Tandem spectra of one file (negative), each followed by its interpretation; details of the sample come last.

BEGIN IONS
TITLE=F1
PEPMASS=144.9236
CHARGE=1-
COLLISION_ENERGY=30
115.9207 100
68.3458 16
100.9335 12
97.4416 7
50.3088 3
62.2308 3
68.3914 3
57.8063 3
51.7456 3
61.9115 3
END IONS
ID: Likely iron adduct ion: FeC2HO4-. This scan alone may not settle the call. RT = 14.2 min

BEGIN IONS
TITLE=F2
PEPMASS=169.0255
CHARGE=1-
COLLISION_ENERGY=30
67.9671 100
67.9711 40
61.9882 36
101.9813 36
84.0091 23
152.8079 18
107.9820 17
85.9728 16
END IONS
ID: Tentative composition C6H5N2O4-. This scan alone may not settle the call. Much of the strong signal is not assigned to this ion. RT = 14.2 min

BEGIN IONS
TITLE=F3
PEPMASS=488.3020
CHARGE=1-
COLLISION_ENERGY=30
84.0091 100 C3H2NO2-
67.9876 12
67.9918 12
61.9884 12
403.2839 4 C25H39O4-
125.9574 3
199.7622 3
287.1432 3
END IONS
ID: Tentative composition C28H42NO6-. RT = 14.3 min

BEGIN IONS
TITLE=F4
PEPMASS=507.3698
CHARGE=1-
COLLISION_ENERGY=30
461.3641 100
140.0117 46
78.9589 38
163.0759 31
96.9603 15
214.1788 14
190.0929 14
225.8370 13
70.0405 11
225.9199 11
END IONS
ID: Neutral losses: CH2O2 to 461.3641. Formula: undetermined. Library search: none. RT = 14.2 min

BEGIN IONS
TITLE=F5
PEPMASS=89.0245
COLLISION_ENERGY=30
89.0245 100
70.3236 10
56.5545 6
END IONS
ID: Tentative composition C3H5O3-. This scan alone may not settle the call. RT = 14.1 min

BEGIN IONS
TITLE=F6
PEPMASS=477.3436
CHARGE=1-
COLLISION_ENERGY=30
177.0918 100 C11H13O2-
162.0684 56 C10H10O2-•
67.9719 45
67.9759 23
163.0760 14 C10H11O2-
232.8528 10
260.7559 9
74.9062 9
57.0537 8
56.9513 7
142.0867 7
END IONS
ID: Tentative composition C25H49O8-. This scan alone may not settle the call. RT = 14.2 min.
Ranked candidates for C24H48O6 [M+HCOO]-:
- Octadecyl D-glucoside, CCCCCCCCCCCCCCCCCCOC1OC(CO)C(O)C(O)C1O, p=0.26
- something else, p=0.74

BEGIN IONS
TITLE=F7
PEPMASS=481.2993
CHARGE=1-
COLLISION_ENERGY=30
481.2990 100 precursor
96.9600 11 HO4S-
131.0830 1
57.9564 1
END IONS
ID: Ion C27H45O5S-, likely [M-H]- of C27H46O5S; structure open. Likely class: Steroids and steroid derivatives. RT = 14.2 min.
Ranked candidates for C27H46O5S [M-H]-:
- larsucosterol, CC(CCCC(C)(C)O)C1CCC2C3CC=C4CC(OS(=O)(=O)O)CCC4(C)C3CCC12C, p=0.34
- hydroxycholesterol 24-sulfate, CC(C)C(CCC(C)C1CCC2C3CC=C4CC(O)CCC4(C)C3CCC12C)OS(=O)(=O)O, p=0.07
- hydroxycholesterol 3-sulfate, CC(C)C(O)CCC(C)C1CCC2C3CC=C4CC(OS(=O)(=O)O)CCC4(C)C3CCC12C, p=0.07
- CC(C)CCCC(C)C1CCC2C3CC=C4CC(O)(OS(=O)(=O)O)CCC4(C)C3CCC12C, p=0.04
- CC(C)CCCC(C)C1CCC2C3CC=C4CC(OS(=O)(=O)O)CC(O)C4(C)C3CCC12C, p=0.03
- something else, p=0.45

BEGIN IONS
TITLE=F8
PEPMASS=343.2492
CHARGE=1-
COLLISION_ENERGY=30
297.2428 100 C18H33O3-
97.4368 18
257.5253 16
101.9806 15
155.6301 14
322.0140 14
60.7054 12
102.5455 11
END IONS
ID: Composition C19H35O5-; not identified further. Likely class: Fatty Acyls. RT = 14.1 min

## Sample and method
MS platform: Thermo Scientific Q Exactive Plus
